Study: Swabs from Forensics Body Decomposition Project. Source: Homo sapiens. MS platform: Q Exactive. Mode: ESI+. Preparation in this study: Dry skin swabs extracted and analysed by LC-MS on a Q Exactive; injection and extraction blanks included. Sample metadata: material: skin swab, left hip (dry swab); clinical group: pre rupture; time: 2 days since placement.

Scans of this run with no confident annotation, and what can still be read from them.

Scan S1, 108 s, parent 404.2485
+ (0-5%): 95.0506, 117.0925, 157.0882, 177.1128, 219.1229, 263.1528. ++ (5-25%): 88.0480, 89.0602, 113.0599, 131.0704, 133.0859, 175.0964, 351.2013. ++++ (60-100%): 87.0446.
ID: Low-mass fragments fit 113.0599 C6H9O2+, 89.0602 C4H9O2+, 87.0446 C4H7O2+. Possible markers: 89.0602 (polyethylene glycol unit).

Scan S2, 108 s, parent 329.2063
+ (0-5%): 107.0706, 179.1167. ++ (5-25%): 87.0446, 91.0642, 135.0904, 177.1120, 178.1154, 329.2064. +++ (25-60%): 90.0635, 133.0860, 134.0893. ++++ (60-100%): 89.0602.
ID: Low-mass fragments fit 89.0602 C4H9O2+, 87.0446 C4H7O2+. Possible markers: 89.0602 (polyethylene glycol unit).

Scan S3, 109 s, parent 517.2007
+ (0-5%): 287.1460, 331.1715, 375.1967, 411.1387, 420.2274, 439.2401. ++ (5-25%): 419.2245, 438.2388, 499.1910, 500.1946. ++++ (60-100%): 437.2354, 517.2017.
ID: Ion C18H39NaO13P+, likely [M+Na]+ of C18H39O13P; structure open. Likely class: Organic phosphoric acids and derivatives. Confidence 0.89.
Ranked candidates for C18H39O13P [M+Na]+: O=P(O)(O)OCCOCCOCCOCCOCCOCCOCCOCCOCCO (in silico) 16%; other 84%
Assigned peaks: m/z 419.2245 C18H36NaO9+ loss of H3PO4; m/z 437.2354 C18H38NaO10+ loss of HPO3; m/z 499.1910 C18H37NaO12P+ loss of H2O; m/z 517.2017 C18H39NaO13P+ precursor

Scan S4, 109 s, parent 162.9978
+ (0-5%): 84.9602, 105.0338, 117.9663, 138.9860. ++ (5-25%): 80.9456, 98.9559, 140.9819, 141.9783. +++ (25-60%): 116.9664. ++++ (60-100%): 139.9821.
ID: Likely inorganic or metal-containing ion. Confidence 0.80.

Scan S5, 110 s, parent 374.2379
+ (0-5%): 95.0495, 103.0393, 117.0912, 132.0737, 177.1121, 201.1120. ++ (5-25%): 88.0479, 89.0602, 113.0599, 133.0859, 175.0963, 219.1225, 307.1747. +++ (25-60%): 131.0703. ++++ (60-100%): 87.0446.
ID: Tentative composition C15H36NO9+. Confidence 0.66.
Ranked candidates for C15H32O9 [M+NH4]+: COC(O)COCCOCCOCCOCCOCCOCCO 41%; other 59%
Assigned peaks: m/z 87.0446 C4H7O2+; m/z 89.0602 C4H9O2+; m/z 113.0599 C6H9O2+; m/z 131.0703 C6H11O3+; m/z 175.0963 C8H15O4+; m/z 307.1747 C14H27O7+ loss of CH9NO2

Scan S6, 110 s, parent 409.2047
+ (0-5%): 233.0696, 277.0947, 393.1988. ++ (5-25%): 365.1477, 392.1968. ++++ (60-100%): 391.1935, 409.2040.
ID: Losses from the precursor: H2O to 391.1935.

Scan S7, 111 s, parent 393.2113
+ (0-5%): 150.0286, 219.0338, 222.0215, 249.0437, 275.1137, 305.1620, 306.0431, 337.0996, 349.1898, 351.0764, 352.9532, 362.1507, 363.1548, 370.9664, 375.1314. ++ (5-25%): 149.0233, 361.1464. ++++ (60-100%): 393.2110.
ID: Tentative composition C16H34NaO9+. Another ion of the same compound would help confirm this.

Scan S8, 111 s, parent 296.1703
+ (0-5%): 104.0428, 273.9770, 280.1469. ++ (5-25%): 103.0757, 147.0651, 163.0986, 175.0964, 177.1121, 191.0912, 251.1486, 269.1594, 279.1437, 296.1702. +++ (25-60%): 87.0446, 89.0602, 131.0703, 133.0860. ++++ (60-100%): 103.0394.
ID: Tentatively 1,4,7,10,13,16-hexaoxacyclooctadecan-2-one, O=C1COCCOCCOCCOCCOCCO1 (C12H22O7, [M+NH4]+). Confidence 0.65.
Ranked candidates for C12H22O7 [M+NH4]+: 1,4,7,10,13,16-hexaoxacyclooctadecan-2-one, O=C1COCCOCCOCCOCCOCCO1 65%; other 35%
Assigned peaks: m/z 87.0446 C4H7O2+; m/z 89.0602 C4H9O2+; m/z 103.0394 C4H7O3+; m/z 103.0757 C5H11O2+; m/z 131.0703 C6H11O3+; m/z 147.0651 C6H11O4+; m/z 175.0964 C8H15O4+; m/z 191.0912 C8H15O5+; m/z 251.1486 C11H23O6+ loss of CH3NO; m/z 269.1594 C11H25O7+ loss of HCN; m/z 279.1437 C12H23O7+ loss of NH3; m/z 296.1702 C12H26NO7+ precursor

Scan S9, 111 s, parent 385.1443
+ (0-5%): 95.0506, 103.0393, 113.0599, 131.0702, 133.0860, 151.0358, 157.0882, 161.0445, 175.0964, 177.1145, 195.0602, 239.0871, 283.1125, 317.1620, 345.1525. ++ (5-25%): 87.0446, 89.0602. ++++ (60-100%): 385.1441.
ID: Ranked ion formulas (unconfirmed): C13H25N2O11+ (80% of fragment height). Low-mass fragments fit 113.0599 C6H9O2+, 103.0393 C4H7O3+, 89.0602 C4H9O2+, 87.0446 C4H7O2+. Possible markers: 89.0602 (polyethylene glycol unit).

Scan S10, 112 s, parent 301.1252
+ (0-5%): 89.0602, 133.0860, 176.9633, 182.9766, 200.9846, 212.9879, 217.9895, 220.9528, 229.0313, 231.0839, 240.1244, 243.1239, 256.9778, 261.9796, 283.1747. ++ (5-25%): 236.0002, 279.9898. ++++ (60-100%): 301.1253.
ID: Tentative composition C12H22NaO7+. Another ion of the same compound would help confirm this.

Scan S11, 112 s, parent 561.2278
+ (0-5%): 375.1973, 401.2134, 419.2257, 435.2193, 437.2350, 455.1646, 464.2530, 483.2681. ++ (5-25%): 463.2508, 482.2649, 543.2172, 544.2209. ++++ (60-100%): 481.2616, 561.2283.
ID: Ion C20H43NaO14P+, likely [M+Na]+ of C20H43O14P; structure open. Confidence 0.81.
Ranked candidates for C20H43O14P [M+Na]+: O=P(O)(O)OCCOCCOCCOCCOCCOCCOCCOCCOCCOCCO (in silico) 16%; other 84%
Assigned peaks: m/z 437.2350 C18H38NaO10+; m/z 463.2508 C20H40NaO10+ loss of H3PO4; m/z 481.2616 C20H42NaO11+ loss of HPO3; m/z 543.2172 C20H41NaO13P+ loss of H2O; m/z 561.2283 C20H43NaO14P+ precursor

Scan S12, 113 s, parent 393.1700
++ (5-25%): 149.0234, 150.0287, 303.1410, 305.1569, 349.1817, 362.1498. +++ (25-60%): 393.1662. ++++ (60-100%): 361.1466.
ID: Ranked ion formulas (unconfirmed): C19H30NaO5S+ (84% of fragment height).

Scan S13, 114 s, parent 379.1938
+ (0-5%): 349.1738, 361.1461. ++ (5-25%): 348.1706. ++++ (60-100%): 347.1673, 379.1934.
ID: Tentative composition C22H24FN4O+. Confidence 0.56.
Assigned peaks: m/z 347.1673 C21H20FN4+ loss of CH4O; m/z 379.1934 C22H24FN4O+ precursor

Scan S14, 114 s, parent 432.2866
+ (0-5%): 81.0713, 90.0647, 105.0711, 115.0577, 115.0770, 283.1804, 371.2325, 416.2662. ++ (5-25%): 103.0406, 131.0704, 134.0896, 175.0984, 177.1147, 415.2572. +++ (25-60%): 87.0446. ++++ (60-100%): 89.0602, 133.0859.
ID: Low-mass fragments fit 131.0704 C6H11O3+, 89.0602 C4H9O2+, 87.0446 C4H7O2+. Possible markers: 89.0602 (polyethylene glycol unit).

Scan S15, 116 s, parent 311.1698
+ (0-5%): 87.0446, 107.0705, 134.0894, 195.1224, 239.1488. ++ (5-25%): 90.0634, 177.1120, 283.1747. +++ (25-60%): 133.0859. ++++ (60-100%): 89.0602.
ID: Likely O=COCCOCCOCCOCCOCCOCCO (C13H26O8, [M+H]+). Confidence 0.70.
Ranked candidates for C13H26O8 [M+H]+: O=COCCOCCOCCOCCOCCOCCO 70%; other 30%
Assigned peaks: m/z 89.0602 C4H9O2+ (*CCOCCO); m/z 283.1747 C12H27O7+ loss of CO

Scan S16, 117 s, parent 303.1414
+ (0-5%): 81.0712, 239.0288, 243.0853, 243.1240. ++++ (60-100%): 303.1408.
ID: Tentative composition C12H24NaO7+. Confidence 0.55.
Assigned peaks: m/z 243.0853 C9H16NaO6+ loss of C3H8O; m/z 243.1240 C12H19O5+ loss of H5NaO2; m/z 303.1408 C12H24NaO7+ precursor

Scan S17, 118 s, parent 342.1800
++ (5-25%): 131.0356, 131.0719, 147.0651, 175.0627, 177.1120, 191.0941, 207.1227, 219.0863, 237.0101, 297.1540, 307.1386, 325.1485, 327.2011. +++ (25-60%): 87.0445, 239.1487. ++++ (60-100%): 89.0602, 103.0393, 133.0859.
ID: Low-mass fragments fit 103.0393 C4H7O3+, 89.0602 C4H9O2+, 87.0445 C4H7O2+. Possible markers: 89.0602 (polyethylene glycol unit).

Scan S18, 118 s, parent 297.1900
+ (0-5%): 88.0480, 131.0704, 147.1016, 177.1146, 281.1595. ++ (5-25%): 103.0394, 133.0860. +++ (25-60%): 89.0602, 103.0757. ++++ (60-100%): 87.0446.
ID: Tentatively hexaethylene glycol monomethyl ether, COCCOCCOCCOCCOCCOCCO (C13H28O7, [M+H]+). Confidence 0.56.
Ranked candidates for C13H28O7 [M+H]+: hexaethylene glycol monomethyl ether, COCCOCCOCCOCCOCCOCCO 56%; other 44%
Assigned peaks: m/z 87.0446 C4H7O2+; m/z 89.0602 C4H9O2+; m/z 103.0394 C4H7O3+; m/z 103.0757 C5H11O2+; m/z 147.1016 C7H15O3+

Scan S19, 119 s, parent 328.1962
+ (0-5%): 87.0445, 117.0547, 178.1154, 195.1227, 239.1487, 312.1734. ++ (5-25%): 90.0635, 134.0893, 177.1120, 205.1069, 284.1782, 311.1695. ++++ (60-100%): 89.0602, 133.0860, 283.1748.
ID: Likely O=COCCOCCOCCOCCOCCOCCO (C13H26O8, [M+NH4]+). Likely class: Carboxylic acids and derivatives. Confidence 0.74.
Ranked candidates for C13H26O8 [M+NH4]+: O=COCCOCCOCCOCCOCCOCCO 74%; other 26%
Assigned peaks: m/z 89.0602 C4H9O2+ (*CCOCCO); m/z 195.1227 C8H19O5+; m/z 239.1487 C10H23O6+ loss of C3H7NO2; m/z 283.1748 C12H27O7+ loss of CH3NO; m/z 311.1695 C13H27O8+ loss of NH3

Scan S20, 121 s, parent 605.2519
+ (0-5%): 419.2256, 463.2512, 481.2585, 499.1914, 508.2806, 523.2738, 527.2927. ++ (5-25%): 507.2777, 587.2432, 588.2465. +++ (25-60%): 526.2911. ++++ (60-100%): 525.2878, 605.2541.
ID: Ion C22H47NaO15P+, likely [M+Na]+ of C22H47O15P; structure open. Confidence 0.78.
Ranked candidates for C22H47O15P [M+Na]+: O=P(O)(O)OCCOCCOCCOCCOCCOCCOCCOCCOCCOCCOCCO (in silico) 15%; other 85%
Assigned peaks: m/z 463.2512 C20H40NaO10+; m/z 507.2777 C22H44NaO11+ loss of H3PO4; m/z 525.2878 C22H46NaO12+ loss of HPO3; m/z 587.2432 C22H45NaO14P+ loss of H2O; m/z 605.2541 C22H47NaO15P+ precursor

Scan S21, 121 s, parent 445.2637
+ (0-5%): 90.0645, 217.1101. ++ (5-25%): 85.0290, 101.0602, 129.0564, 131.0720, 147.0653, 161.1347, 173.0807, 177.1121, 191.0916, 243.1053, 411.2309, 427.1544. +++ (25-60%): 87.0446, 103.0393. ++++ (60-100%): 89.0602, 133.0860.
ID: Tentative composition C19H41O11+. Confidence 0.54.
Assigned peaks: m/z 85.0290 C4H5O2+; m/z 87.0446 C4H7O2+; m/z 89.0602 C4H9O2+; m/z 101.0602 C5H9O2+; m/z 103.0393 C4H7O3+; m/z 147.0653 C6H11O4+; m/z 173.0807 C8H13O4+; m/z 191.0916 C8H15O5+

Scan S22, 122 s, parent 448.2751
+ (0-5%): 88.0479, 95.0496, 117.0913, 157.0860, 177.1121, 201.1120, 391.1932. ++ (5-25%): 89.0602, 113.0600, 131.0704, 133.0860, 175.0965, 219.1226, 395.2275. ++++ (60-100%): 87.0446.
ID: Tentative composition C18H42NO11+. Confidence 0.66.
Assigned peaks: m/z 87.0446 C4H7O2+; m/z 89.0602 C4H9O2+; m/z 95.0496 C6H7O+; m/z 113.0600 C6H9O2+; m/z 131.0704 C6H11O3+; m/z 175.0965 C8H15O4+; m/z 219.1226 C10H19O5+; m/z 395.2275 C18H35O9+ loss of 2 H2O + NH3

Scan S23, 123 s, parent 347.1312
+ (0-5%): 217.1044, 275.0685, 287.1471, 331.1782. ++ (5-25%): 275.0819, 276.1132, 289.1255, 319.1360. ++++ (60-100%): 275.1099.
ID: Ranked ion formulas (unconfirmed): C13H24NaO9+ (55% of fragment height).

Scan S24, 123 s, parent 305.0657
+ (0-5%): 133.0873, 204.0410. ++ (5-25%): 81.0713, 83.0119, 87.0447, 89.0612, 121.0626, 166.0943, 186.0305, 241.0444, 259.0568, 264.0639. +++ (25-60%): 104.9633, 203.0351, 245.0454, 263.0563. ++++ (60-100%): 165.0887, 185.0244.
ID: Ranked ion formulas (unconfirmed): C10H18NaO7S+ (59% of fragment height). Losses from the precursor: C2H2O to 263.0563, C2H4O2 to 245.0454. Low-mass fragments fit 87.0447 C4H7O2+.

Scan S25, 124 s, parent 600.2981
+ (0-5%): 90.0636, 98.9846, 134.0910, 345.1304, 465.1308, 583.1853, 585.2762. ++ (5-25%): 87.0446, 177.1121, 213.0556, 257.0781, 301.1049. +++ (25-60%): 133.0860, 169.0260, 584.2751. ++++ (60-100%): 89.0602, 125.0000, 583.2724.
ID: Ion C22H51NO15P+, likely [M+NH4]+ of C22H47O15P; structure open. Likely class: Organic phosphoric acids and derivatives. Confidence 0.82.
Ranked candidates for C22H47O15P [M+NH4]+: O=P(O)(O)OCCOCCOCCOCCOCCOCCOCCOCCOCCOCCOCCO (in silico) 20%; other 80%
Assigned peaks: m/z 87.0446 C4H7O2+; m/z 89.0602 C4H9O2+; m/z 98.9846 H4O4P+; m/z 125.0000 C2H6O4P+; m/z 169.0260 C4H10O5P+; m/z 213.0556 C13H9O3+; m/z 257.0781 C8H18O7P+; m/z 301.1049 C10H22O8P+; m/z 583.2724 C22H48O15P+ loss of NH3
